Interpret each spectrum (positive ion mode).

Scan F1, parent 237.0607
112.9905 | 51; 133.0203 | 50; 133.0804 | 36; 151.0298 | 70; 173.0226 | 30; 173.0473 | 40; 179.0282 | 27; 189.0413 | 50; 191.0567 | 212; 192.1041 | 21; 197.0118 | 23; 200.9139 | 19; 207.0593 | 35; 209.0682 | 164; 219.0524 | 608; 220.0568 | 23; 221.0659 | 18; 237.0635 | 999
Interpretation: Reads as metal adduct ion. Eluted at 0.8 min.

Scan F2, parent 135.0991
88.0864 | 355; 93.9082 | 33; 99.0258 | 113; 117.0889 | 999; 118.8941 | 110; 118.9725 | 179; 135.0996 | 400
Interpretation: Mass differences fit H2O to 117.0889. Small ions: 88.0864 C3H10N3+. Eluted at 0.9 min.

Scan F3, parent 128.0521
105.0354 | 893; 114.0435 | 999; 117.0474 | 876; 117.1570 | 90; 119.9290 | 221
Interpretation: Best ion formula, uncertain: C6H10NS+. A better scan would help confirm this. Some main peaks are unassigned, so the spectrum may be mixed. Eluted at 0.9 min.

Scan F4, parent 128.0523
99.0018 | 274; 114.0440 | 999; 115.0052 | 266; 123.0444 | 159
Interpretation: Ion formula C6H10NS+; adduct and structure open. A better scan would help confirm this. Some main peaks are unassigned, so the spectrum may be mixed. Eluted at 0.9 min.

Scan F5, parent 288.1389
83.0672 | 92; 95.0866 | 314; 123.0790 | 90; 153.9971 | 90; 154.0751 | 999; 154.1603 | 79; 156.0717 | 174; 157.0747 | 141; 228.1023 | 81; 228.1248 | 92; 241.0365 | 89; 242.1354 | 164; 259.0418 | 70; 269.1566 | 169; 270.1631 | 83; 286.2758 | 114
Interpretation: Mass differences fit CH2O2 to 242.1354. Small ions: 154.1603 C10H20N+, 95.0866 C7H11+. Eluted at 0.9 min.

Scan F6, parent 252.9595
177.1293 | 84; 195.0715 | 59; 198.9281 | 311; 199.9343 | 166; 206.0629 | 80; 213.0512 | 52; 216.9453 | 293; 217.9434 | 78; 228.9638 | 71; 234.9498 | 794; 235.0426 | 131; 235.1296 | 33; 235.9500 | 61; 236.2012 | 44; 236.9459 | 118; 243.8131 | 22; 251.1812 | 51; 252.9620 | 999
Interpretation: Reads as inorganic or metal-containing ion. Eluted at 1.1 min.

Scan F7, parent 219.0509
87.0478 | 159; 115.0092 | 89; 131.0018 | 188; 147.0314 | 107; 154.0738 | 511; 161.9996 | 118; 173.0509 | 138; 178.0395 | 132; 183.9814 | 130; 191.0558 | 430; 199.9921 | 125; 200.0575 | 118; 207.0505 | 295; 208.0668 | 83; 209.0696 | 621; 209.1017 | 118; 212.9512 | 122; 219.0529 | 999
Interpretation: Mass differences fit CO to 191.0558. Eluted at 1.1 min.

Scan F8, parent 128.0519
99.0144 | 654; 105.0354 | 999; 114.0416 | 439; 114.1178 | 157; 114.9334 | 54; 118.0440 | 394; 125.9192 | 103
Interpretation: Best ion formula, uncertain: C6H10NS+. A better scan would help confirm this. Some main peaks are unassigned, so the spectrum may be mixed. Eluted at 1.1 min.

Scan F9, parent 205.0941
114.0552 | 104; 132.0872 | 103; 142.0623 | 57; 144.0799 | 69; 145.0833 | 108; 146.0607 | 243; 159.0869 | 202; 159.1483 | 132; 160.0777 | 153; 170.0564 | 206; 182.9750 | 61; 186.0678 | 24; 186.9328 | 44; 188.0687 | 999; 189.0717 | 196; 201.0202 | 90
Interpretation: Mass differences fit NH3 to 188.0687, H2O + NH3 to 170.0564, CH2O2 to 159.0869. Eluted at 1.1 min.

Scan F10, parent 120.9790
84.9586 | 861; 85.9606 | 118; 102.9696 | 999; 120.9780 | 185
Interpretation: Reads as inorganic or metal-containing ion. Eluted at 1.1 min.

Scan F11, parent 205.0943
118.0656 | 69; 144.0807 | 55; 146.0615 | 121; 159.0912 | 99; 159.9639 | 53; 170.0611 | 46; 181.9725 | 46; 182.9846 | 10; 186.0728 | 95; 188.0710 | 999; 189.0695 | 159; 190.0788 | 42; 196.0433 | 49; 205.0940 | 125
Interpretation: Likely formula C11H12N2O2 ([M+H]+, ion C11H13N2O2+). Eluted at 1.2 min.
Peak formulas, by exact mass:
- 118.0656 = C8H8N+ (loss of C3H5NO2)
- 144.0807 = C10H10N+ (loss of CH3NO2)
- 146.0615 = C9H8NO+ (loss of C2H5NO)
- 159.0912 = C10H11N2+ (loss of CH2O2)
- 170.0611 = C11H8NO+ (loss of H2O + NH3)
- 188.0710 = C11H10NO2+ (loss of NH3)
Candidates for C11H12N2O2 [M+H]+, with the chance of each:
- 2-(1H-indol-3-ylmethylamino)acetic acid, O=C(O)CNCc1c[nH]c2ccccc12 (13%)
- Tryptophan, NC(Cc1c[nH]c2ccccc12)C(=O)O (5%)
- something else (82%)

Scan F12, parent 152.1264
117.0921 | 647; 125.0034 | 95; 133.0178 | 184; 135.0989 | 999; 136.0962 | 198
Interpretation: Ion formula C6H18NO3+; adduct and structure open. A better scan would help confirm this. Eluted at 1.2 min.

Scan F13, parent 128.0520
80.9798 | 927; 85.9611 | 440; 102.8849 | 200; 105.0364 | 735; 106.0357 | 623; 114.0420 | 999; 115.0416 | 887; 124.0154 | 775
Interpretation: Best ion formula, uncertain: C6H10NS+. A better scan would help confirm this. Some main peaks are unassigned, so the spectrum may be mixed. Eluted at 1.2 min.

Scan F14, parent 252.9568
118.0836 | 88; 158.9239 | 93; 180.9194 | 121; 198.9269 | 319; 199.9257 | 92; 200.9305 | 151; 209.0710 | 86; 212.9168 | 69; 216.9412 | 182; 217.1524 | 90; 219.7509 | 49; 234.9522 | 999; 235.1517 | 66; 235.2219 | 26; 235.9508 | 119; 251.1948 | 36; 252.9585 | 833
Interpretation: Reads as inorganic or metal-containing ion. Eluted at 1.2 min.

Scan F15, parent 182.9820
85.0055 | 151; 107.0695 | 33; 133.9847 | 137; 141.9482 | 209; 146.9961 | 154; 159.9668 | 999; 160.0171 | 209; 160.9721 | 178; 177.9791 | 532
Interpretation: Reads as metal adduct ion. Eluted at 1.2 min.

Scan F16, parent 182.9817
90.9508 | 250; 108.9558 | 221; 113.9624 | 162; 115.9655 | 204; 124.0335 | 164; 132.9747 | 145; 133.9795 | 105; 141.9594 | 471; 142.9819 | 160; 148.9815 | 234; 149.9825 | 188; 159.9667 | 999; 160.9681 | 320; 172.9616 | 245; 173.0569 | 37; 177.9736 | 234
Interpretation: Reads as inorganic or metal-containing ion. A better scan would help confirm this. Eluted at 1.2 min.

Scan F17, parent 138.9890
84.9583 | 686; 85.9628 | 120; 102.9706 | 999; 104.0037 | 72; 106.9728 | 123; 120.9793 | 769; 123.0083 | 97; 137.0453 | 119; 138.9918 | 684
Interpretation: Reads as inorganic or metal-containing ion. A better scan would help confirm this. Eluted at 1.2 min.

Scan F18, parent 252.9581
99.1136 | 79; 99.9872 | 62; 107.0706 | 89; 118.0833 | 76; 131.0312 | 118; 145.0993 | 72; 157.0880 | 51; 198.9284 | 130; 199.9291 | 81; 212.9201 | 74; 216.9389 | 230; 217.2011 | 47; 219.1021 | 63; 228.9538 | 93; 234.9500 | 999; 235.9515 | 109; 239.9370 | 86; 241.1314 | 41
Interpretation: Reads as inorganic or metal-containing ion. Eluted at 1.2 min.

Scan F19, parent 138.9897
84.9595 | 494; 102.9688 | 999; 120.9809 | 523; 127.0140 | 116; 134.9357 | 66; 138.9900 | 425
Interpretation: Reads as inorganic or metal-containing ion. Eluted at 1.3 min.

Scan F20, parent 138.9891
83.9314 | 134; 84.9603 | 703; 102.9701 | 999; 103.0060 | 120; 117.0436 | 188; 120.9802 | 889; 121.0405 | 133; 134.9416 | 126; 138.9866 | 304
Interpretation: Reads as inorganic or metal-containing ion. Eluted at 1.3 min.

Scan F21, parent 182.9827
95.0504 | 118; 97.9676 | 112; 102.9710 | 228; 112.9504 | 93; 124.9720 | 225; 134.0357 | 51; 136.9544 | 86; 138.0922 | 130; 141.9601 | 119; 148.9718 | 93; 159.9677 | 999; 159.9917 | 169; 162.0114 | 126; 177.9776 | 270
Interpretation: Reads as inorganic or metal-containing ion. A better scan would help confirm this. Eluted at 1.3 min.

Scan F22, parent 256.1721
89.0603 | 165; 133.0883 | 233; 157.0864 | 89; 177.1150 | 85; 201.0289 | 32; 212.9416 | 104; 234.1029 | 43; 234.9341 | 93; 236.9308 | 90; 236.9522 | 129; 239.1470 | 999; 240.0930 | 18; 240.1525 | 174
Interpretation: Mass differences fit NH3 to 239.1470. Eluted at 1.4 min.

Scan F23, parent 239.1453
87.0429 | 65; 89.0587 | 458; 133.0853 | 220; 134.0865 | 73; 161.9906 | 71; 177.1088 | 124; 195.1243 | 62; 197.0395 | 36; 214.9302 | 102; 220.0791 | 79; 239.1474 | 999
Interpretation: Small ions: 89.0587 C4H9O2+. Commonly read as 89.0587 (polyethylene glycol unit), though other structures fit. Eluted at 1.4 min.

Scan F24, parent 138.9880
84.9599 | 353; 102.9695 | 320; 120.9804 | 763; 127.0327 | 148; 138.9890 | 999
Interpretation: Reads as inorganic or metal-containing ion. A better scan would help confirm this. Eluted at 1.4 min.

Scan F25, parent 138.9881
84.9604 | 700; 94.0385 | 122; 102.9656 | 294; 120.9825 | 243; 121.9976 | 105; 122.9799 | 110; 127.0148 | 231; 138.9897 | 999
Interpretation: Reads as inorganic or metal-containing ion. A better scan would help confirm this. Eluted at 1.5 min.

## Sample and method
Sample origin: Homo sapiens
Mass spectrometer: maXis
Extract: ethanol-water 1:1
Method: C18 reverse phase, ESI positive, maXis
Material: facial skin swab
Clinical group: healthy
Data set: Shiseido skin samples
